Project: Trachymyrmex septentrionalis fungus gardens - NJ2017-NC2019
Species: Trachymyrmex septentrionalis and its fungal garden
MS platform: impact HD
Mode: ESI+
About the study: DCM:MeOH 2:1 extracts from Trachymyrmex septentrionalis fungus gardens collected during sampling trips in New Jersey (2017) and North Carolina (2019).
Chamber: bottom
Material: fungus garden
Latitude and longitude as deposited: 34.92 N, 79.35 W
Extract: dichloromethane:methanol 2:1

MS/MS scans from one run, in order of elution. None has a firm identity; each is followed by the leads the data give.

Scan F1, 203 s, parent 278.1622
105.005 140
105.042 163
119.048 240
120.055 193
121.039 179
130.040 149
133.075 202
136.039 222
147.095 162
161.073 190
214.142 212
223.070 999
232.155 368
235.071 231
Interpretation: Losses from the precursor: CH2O2 to 232.155. Fragments with one fitting formula: 130.040 C7H4N3+, 121.039 C6H5N2O+, 120.055 C6H6N3+.

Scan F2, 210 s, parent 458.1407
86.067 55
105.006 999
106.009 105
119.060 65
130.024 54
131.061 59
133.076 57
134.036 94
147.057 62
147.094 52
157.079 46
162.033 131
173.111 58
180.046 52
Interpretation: Fragments with one fitting formula: 119.060 C7H7N2+.

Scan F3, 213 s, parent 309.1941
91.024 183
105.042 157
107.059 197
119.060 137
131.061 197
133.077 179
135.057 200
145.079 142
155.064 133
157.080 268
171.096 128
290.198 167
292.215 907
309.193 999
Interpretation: Fragments with one fitting formula: 119.060 C7H7N2+.

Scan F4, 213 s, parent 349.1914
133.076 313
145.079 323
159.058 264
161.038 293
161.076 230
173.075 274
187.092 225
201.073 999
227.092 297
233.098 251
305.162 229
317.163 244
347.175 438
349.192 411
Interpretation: Best ion formula, uncertain: C22H25N2O2+. This ion alone may not settle the call.

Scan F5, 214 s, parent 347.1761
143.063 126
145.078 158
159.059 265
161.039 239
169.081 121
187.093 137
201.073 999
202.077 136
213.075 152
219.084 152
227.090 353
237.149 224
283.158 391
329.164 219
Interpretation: Best ion formula, uncertain: C22H23N2O2+. This ion alone may not settle the call. Some main peaks are unassigned, so the spectrum may be mixed.

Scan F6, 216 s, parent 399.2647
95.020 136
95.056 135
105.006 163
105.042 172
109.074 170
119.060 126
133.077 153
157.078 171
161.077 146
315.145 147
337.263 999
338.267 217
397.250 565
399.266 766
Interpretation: Best ion formula, uncertain: C24H35N2O3+.

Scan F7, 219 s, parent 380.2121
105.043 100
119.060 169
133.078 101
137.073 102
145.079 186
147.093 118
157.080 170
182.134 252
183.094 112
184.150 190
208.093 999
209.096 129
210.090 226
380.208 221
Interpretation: Unknown.

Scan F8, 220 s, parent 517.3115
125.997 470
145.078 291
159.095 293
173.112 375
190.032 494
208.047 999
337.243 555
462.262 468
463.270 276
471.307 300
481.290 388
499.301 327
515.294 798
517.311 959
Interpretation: Losses from the precursor: H2O to 499.301, 2 H2O to 481.290.

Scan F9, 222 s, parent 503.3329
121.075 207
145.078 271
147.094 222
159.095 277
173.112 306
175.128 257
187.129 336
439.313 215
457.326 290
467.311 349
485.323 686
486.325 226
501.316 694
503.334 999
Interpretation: Losses from the precursor: 2 H2O to 467.311, CH2O2 to 457.326.

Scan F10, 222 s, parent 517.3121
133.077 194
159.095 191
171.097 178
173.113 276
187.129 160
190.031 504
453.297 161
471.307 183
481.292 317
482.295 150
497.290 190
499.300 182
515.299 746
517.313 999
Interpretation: Losses from the precursor: H2O to 499.300, CH2O2 to 471.307.

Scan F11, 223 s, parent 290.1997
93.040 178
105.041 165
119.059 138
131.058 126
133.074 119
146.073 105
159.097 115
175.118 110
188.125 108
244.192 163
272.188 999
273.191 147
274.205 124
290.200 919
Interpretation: Losses from the precursor: H2O to 272.188. Tentative formulas, best first: C14H29ClN3O+ (score 0.24, explains 31%).

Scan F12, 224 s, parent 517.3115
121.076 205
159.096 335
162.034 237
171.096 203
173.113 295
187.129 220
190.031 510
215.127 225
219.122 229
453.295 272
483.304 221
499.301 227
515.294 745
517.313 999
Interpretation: Losses from the precursor: CH2O2 + H2O to 453.295. Fragments with one fitting formula: 121.076 C7H9N2+.

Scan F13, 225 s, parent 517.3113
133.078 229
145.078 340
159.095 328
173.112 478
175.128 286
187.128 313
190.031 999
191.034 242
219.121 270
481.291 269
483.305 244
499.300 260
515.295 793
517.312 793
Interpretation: Losses from the precursor: H2O to 499.300.

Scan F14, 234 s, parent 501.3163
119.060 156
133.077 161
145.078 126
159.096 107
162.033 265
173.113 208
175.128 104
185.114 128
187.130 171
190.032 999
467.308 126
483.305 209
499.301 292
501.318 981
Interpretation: Losses from the precursor: H2O to 483.305. Fragments with one fitting formula: 119.060 C7H7N2+.

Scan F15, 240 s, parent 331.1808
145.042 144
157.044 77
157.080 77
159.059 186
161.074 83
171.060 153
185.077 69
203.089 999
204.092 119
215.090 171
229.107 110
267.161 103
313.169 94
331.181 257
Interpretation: Tentative formulas, best first: C14H27N4O3S+ (score 0.61, explains 48%). If right, neutral C14H26N4O3S, [M+H]+. Assuming C14H27N4O3S+: fragment formulas: 313.169 C14H25N4O2S+, 161.074 C6H13N2OS+, 159.059 C6H11N2OS+, 157.080 C7H13N2S+, 157.044 C6H9N2OS+, 145.042 C5H9N2OS+.

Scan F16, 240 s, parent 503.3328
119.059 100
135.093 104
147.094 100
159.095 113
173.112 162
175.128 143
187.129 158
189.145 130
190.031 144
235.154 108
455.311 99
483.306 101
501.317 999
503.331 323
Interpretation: No confident match or formula.

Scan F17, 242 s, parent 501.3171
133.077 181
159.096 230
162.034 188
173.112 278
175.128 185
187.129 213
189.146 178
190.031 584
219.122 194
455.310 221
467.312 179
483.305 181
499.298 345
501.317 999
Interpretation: Losses from the precursor: H2O to 483.305, CH2O2 to 455.310.

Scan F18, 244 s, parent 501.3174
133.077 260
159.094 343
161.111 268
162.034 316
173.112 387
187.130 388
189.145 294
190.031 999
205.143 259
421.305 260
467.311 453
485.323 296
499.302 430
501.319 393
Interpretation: No annotation.

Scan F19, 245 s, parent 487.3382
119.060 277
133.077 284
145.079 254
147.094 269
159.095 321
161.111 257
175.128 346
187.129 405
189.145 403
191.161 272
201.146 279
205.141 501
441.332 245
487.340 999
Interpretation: Losses from the precursor: CH2O2 to 441.332.

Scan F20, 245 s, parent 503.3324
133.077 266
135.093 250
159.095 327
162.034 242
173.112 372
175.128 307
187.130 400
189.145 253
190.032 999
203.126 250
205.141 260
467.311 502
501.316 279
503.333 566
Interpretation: Losses from the precursor: 2 H2O to 467.311.

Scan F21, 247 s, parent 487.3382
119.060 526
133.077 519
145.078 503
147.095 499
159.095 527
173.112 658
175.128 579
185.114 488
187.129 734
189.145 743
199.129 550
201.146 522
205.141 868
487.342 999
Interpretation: Not annotated.

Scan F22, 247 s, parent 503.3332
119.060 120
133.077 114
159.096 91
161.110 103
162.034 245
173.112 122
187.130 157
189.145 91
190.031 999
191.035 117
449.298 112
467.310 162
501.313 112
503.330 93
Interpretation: Losses from the precursor: 2 H2O to 467.310.

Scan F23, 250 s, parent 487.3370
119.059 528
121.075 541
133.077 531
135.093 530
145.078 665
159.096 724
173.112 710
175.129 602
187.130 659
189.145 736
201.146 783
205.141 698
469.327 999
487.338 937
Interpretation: No confident match or formula.

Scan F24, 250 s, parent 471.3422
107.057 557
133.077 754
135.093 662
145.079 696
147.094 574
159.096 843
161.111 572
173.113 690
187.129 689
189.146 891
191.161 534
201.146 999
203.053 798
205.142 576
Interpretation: No confident match or formula.

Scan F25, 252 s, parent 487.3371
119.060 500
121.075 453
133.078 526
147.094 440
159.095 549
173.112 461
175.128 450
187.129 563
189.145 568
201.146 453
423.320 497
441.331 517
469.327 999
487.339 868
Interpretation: Losses from the precursor: H2O to 469.327, CH2O2 to 441.331, CH2O2 + H2O to 423.320.

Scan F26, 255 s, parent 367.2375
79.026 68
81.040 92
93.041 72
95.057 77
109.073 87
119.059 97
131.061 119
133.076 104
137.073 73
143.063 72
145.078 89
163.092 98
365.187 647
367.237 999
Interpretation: Not annotated.

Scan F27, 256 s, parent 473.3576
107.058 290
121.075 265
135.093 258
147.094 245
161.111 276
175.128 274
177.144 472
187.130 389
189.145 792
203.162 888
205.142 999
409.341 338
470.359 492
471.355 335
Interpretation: Losses from the precursor: CH2O2 + H2O to 409.341.

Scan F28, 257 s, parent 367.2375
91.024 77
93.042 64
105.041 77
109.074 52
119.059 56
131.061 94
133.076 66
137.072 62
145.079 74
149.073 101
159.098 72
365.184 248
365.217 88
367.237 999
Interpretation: No confident match or formula.

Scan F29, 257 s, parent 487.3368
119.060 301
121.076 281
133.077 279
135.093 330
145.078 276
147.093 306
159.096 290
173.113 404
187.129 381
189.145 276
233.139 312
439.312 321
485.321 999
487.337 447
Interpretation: Fragments with one fitting formula: 121.076 C7H9N2+.
